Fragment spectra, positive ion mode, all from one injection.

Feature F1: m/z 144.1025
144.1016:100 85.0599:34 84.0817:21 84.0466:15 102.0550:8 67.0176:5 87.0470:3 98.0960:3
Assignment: The ion is C7H14NO2+. Retention time: 16 s.

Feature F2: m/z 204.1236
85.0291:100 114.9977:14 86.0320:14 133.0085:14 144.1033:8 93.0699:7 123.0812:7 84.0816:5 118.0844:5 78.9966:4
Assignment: The ion is C9H18NO4+. A better scan would help confirm this. Retention time: 19 s.
Fragment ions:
m/z 84.0816 C5H10N+ (C4H8O4 lost)
m/z 85.0291 C4H5O2+ (C5H13NO2 lost)
m/z 93.0699 C7H9+ (C2H9NO4 lost)
m/z 144.1033 C7H14NO2+ (C2H4O2 lost)

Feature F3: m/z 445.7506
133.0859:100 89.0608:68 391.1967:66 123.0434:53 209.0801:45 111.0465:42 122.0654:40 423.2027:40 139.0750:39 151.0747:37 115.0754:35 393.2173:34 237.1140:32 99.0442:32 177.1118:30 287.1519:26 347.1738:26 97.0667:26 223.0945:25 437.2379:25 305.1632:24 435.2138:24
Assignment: By mass alone: 99.0442 C5H7O2+. Retention time: 254 s.

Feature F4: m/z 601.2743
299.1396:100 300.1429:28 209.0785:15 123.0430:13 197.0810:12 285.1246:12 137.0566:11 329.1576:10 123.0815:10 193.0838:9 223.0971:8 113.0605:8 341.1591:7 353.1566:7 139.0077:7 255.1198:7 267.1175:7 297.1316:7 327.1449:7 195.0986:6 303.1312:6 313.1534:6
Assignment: By mass alone: 113.0605 C6H9O2+. Retention time: 337 s.

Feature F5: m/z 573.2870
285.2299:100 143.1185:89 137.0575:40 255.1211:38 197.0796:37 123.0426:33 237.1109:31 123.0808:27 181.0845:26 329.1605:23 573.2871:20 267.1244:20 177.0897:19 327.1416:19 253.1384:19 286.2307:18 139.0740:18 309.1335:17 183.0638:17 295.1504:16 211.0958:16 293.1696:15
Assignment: By mass alone: 143.1185 C7H15N2O+. Retention time: 344 s.

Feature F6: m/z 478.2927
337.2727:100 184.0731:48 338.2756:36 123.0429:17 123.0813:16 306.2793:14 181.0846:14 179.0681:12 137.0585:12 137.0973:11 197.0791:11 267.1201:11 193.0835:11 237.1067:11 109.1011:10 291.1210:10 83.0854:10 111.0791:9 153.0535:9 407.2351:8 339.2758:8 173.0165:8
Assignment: The ion is C23H45NO7P+. Retention time: 406 s.

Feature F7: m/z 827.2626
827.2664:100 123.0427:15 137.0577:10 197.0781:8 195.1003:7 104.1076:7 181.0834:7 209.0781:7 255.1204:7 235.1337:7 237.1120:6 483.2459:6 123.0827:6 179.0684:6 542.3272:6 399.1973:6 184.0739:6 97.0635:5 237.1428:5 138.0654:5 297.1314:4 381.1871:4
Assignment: By mass alone: 104.1076 C5H14NO+. Retention time: 408 s.

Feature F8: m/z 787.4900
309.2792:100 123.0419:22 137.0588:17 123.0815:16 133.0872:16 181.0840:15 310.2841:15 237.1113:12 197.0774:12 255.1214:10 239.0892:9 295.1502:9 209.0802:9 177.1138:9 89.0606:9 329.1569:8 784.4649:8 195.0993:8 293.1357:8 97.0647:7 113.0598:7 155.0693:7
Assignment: By mass alone: 89.0606 C4H9O2+. Retention time: 486 s.

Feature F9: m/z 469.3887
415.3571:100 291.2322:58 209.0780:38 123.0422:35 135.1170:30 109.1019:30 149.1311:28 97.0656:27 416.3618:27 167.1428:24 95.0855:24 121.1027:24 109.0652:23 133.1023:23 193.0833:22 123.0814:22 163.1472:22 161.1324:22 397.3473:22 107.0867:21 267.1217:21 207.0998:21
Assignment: Losses from the precursor: 3 H2O to 415.3571. By mass alone: 161.1324 C12H17+, 135.1170 C10H15+, 133.1023 C10H13+, 109.1019 C8H13+, 109.0652 C7H9O+, 97.0656 C6H9O+, 95.0855 C7H11+. Retention time: 531 s.

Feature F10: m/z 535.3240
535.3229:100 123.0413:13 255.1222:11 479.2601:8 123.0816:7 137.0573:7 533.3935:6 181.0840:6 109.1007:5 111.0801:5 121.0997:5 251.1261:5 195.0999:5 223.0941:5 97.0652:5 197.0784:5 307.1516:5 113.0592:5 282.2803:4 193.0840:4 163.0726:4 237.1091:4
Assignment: C28H48NaO8+; most likely C28H48O8 as [M+Na]+. No structure assigned. Another ion of the same compound would help confirm this. Retention time: 547 s.
Fragment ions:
m/z 97.0652 C6H9O+
m/z 109.1007 C8H13+
m/z 111.0801 C7H11O+
m/z 113.0592 C6H9O2+
m/z 163.0726 C8H12NaO2+
m/z 193.0840 C9H14NaO3+
m/z 223.0941 C10H16NaO4+
m/z 251.1261 C12H20NaO4+
m/z 307.1516 C15H24NaO5+
m/z 535.3229 C28H48NaO8+ (precursor)

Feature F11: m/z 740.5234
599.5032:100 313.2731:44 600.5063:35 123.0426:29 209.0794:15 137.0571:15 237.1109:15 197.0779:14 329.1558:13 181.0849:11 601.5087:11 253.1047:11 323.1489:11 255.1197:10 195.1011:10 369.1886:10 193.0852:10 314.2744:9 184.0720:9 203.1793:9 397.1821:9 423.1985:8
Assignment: The ion is C41H75NO8P+. Retention time: 562 s.

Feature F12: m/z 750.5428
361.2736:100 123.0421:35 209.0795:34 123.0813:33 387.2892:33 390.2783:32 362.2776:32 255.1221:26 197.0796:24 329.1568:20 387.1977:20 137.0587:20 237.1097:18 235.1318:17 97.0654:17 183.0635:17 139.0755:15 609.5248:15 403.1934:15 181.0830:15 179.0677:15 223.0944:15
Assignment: The ion is C43H77NO7P+. A better scan would help confirm this. Retention time: 607 s.

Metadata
Species named by the depositors: Homo sapiens
Mass spectrometer: maXis
Extract: ethanol
Method: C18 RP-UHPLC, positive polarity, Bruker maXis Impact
Project: CIAO C18-LC-MS/MS Positive Polarity
Tags: fecal, plasma, food
